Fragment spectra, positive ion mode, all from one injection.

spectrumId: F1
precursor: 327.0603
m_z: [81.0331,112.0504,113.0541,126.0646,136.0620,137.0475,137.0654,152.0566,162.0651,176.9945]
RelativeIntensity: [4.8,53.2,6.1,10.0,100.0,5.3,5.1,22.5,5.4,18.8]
Fragments with one fitting formula: 136.0620 C5H6N5+, 112.0504 C4H6N3O+. Often a marker: 136.0620 (protonated adenine); isomers are possible. tR 1.4 min.

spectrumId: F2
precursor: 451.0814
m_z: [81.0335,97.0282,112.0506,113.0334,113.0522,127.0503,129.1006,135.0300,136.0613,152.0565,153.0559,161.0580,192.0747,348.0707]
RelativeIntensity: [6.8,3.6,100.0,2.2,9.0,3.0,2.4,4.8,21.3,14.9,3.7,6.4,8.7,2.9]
Fragments with one fitting formula: 112.0506 C4H6N3O+, 81.0335 C5H5O+. tR 3.0 min.

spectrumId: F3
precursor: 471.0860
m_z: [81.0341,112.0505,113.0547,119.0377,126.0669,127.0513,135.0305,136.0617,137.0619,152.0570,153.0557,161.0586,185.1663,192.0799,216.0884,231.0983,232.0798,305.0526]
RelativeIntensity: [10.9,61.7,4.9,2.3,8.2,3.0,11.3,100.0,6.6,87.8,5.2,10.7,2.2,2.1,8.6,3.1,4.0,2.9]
Fragments with one fitting formula: 136.0617 C5H6N5+, 135.0305 C5H3N4O+, 112.0505 C4H6N3O+, 81.0341 C5H5O+. Often a marker: 136.0617 (protonated adenine); isomers are possible. tR 3.0 min.

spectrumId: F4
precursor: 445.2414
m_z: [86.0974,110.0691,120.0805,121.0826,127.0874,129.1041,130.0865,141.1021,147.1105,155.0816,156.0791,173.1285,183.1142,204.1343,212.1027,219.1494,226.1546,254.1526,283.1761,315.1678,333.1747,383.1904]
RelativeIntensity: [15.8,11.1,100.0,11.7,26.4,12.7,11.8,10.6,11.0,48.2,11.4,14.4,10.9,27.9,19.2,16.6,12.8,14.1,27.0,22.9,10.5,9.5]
Fragments with one fitting formula: 173.1285 C8H17N2O2+, 155.0816 C7H11N2O2+, 141.1021 C7H13N2O+, 130.0865 C6H12NO2+, 120.0805 C8H10N+. Often a marker: 120.0805 (phenylalanine immonium); isomers are possible. tR 3.6 min.

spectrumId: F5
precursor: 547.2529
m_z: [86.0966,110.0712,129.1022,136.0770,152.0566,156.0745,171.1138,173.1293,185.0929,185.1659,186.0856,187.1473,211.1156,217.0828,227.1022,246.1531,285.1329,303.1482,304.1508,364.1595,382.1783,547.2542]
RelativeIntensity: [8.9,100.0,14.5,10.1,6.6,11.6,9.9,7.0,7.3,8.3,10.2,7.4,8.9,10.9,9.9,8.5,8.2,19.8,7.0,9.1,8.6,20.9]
annotation: ["C5H12N+","C5H8N3+","C6H13N2O+",null,"C5H6N5O+",null,"C8H15N2O2+","C8H17N2O2+","C8H13N2O3+","C10H21N2O+",null,null,null,null,"C10H15N2O4+",null,"C14H21O6+","C18H17N5+•",null,null,null,"precursor"]
Tentative composition C25H35N6O8+. This scan alone may not settle the call. Confidence 0.61. tR 3.7 min.

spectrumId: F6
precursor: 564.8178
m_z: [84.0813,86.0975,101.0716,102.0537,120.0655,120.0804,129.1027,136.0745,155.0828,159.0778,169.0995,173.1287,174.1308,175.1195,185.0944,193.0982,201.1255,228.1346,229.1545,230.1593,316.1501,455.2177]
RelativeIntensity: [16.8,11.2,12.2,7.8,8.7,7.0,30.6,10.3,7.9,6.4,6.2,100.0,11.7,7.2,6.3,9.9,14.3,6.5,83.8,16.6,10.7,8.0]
Fragments with one fitting formula: 173.1287 C8H17N2O2+, 129.1027 C6H13N2O+, 120.0804 C8H10N+, 120.0655 C4H10NO3+, 101.0716 C4H9N2O+, 84.0813 C5H10N+. Often a marker: 84.0813 (lysine or pipecolate immonium); isomers are possible. tR 3.8 min.

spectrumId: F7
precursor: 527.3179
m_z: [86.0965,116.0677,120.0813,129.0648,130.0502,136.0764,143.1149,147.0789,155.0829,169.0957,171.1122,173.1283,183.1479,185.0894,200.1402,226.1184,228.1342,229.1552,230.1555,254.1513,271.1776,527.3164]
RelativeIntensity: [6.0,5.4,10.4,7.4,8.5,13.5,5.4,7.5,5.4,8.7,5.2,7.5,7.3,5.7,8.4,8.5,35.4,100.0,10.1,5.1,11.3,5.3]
annotation: ["C5H12N+",null,"C8H10N+",null,"C5H8NO3+","C8H10NO+",null,null,null,null,"C8H15N2O2+","C8H17N2O2+",null,null,"C9H18N3O2+","C10H16N3O3+","C10H18N3O3+","C11H21N2O3+",null,null,"C12H23N4O3+","precursor"]
C24H43N6O7+; most likely C24H42N6O7 as [M+H]+. No structure assigned. Confidence 0.79. tR 3.9 min.

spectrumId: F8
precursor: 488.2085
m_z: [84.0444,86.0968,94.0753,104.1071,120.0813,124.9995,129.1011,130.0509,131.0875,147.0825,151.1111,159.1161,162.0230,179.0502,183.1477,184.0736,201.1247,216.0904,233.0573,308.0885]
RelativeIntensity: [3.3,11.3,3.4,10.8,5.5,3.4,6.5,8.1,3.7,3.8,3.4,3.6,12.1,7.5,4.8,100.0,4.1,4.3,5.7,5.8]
Fragments with one fitting formula: 120.0813 C8H10N+, 104.1071 C5H14NO+, 86.0968 C5H12N+. tR 4.6 min.

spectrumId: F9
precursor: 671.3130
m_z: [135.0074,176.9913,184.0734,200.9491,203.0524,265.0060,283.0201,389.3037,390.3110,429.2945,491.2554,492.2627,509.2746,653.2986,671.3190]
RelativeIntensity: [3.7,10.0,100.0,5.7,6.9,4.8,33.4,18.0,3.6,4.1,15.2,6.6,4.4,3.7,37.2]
Formula candidates: C33H48N2NaO11+ 0.16. tR 7.3 min.

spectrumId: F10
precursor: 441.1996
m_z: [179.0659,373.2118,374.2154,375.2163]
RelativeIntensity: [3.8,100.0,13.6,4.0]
annotation: [null,"C21H29N2O4+",null,null]
Tentative composition C22H30N2NaO6+. Confidence 0.54. tR 8.0 min.
Structure candidates for C22H30N2O6 [M+Na]+, most likely first: 10% moxicoumone, Cc1cc(=O)oc2cc(OCCN3CCOCC3)cc(OCCN3CCOCC3)c12 | 90% other

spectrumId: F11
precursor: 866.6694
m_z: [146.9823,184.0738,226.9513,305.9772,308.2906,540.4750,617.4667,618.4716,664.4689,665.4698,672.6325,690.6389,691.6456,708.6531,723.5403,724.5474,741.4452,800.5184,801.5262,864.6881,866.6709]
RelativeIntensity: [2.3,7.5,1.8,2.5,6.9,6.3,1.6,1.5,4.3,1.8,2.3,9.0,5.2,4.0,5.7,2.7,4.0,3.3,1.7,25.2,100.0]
The ion is C48H93NNaO10+. Another ion of the same compound would help confirm this. tR 8.8 min.

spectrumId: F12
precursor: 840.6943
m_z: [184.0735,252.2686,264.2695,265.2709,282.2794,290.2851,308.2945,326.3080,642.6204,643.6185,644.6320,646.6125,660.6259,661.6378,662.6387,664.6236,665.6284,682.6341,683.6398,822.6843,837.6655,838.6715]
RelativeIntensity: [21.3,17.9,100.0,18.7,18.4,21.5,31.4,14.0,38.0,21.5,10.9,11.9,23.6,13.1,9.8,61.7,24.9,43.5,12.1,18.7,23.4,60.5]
annotation: ["C9H12O4+•","C17H34N+","C18H34N+",null,"C18H36NO+","C20H36N+","C20H38NO+",null,"C43H80NO2+","C47H79+",null,"C42H80NO3+",null,null,null,"C42H82NO4+",null,"C42H84NO5+",null,"C49H92NO8+",null,null]
C49H94NO9+; most likely C49H93NO9 as [M+H]+. No structure assigned. Class: Sphingolipids. Confidence 0.90. tR 9.4 min.

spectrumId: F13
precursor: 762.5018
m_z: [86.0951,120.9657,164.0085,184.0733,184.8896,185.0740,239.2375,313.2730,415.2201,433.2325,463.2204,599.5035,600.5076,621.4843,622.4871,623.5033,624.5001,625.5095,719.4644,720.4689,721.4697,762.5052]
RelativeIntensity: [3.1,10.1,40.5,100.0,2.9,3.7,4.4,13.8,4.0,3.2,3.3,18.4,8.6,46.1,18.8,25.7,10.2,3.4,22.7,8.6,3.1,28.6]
annotation: [null,null,"C2H8NNaO4P+",null,null,null,"C16H31O+","C19H37O3+",null,null,null,null,null,"C39H66NaO4+",null,null,"C40H66NO4+",null,"C39H69NaO8P+",null,null,"precursor"]
Tentative composition C41H74NNaO8P+. Class: Glycerophospholipids. This scan alone may not settle the call. Confidence 0.90. tR 9.4 min.

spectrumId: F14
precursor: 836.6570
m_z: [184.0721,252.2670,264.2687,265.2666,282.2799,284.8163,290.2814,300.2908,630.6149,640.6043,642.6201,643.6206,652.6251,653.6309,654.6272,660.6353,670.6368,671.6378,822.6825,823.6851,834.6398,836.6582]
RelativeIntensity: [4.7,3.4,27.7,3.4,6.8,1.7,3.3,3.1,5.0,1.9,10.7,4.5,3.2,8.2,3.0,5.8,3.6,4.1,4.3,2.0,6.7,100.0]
annotation: [null,null,"C18H34N+",null,"C18H36NO+",null,"C18H37NNa+","C18H38NO2+","C40H81NNaO2+",null,"C43H80NO2+",null,"C41H82NO4+",null,null,null,"C41H84NO5+",null,null,null,null,"precursor"]
Tentatively the lipid HexCer 41:1;O3 (C47H91NO9, [M+Na]+). Another ion of the same compound would help confirm this. Confidence 0.65. tR 9.5 min.

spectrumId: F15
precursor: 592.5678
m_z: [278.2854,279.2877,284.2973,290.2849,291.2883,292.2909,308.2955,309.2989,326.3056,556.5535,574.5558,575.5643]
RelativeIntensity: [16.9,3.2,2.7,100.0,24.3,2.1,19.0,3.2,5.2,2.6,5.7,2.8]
annotation: ["C19H36N+",null,null,"C20H36N+",null,null,"C20H38NO+",null,"C20H40NO2+",null,"C38H72NO2+",null]
Likely the lipid Cer 38:2;O2 (C38H73NO3, [M+H]+). Confidence 0.70. tR 9.8 min.

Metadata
Organism or sample type: Kyphosus vaigiensis
Instrument: maXis
Preparation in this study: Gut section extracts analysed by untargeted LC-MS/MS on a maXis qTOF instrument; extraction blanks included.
Sample metadata: setting: farmed; treatment: mixed Sargassum and Gracilaria diet; material: pyloric caeca
Study: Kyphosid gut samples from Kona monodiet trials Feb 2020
Keywords: fish, seaweed, digestion, metabolomics
